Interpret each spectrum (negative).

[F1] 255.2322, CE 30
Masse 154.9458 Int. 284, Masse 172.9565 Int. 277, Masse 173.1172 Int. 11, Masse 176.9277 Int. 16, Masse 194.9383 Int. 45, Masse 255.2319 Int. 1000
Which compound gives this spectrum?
Ion formula probably C16H31O2-. tR 694 s.

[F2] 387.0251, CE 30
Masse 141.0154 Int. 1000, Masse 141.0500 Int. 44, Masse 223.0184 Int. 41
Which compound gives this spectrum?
Reads as salt cluster ion (C10H15O10Na4-). Estimated probability 0.79. tR 693 s.

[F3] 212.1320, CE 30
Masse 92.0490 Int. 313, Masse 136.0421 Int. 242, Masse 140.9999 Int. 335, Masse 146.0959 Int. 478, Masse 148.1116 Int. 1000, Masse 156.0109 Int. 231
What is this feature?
Unknown. The spectrum may be mixed. tR 694 s.

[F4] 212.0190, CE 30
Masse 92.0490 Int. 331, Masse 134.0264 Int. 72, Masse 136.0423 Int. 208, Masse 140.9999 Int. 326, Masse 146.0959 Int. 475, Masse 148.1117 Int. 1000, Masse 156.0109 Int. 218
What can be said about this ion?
Unknown. The spectrum may be mixed. tR 694 s.

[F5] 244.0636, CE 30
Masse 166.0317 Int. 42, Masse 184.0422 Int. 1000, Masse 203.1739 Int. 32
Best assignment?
Ion formula probably C10H14NO4S-. This scan alone may not settle the call. Estimated probability 0.84. tR 694 s.
Assigned peaks: 184.0422 = C8H10NO2S- loss of C2H4O2; 166.0317 = C8H8NOS- loss of C2H6O3

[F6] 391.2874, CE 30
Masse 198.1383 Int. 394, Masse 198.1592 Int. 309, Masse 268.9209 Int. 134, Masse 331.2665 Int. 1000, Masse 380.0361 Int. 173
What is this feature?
Ion formula probably C21H43O4S-. This scan alone may not settle the call. tR 695 s.

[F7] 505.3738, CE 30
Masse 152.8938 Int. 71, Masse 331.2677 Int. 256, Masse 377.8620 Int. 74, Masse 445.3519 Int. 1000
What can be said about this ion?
Ion formula probably C27H53O8-. This scan alone may not settle the call. Estimated probability 0.88. tR 695 s.
Assigned peaks: 445.3519 = C25H49O6- loss of C2H4O2

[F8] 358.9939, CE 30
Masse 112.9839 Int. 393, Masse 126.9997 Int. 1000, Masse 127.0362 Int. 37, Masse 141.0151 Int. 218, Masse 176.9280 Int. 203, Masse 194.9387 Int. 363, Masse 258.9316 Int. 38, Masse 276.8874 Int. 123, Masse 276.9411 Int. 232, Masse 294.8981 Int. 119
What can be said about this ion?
Reads as salt cluster ion (C8H9O8F3Na3-). Estimated probability 0.96. tR 694 s.

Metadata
Source: Homo sapiens
Mass spectrometer: Thermo Q Exactive Plus Orbitrap
Time: time point 4
Method: CSH, negative mode
Material: jejunum lumen supernatant
Sample: factor: Time point 4
Dataset: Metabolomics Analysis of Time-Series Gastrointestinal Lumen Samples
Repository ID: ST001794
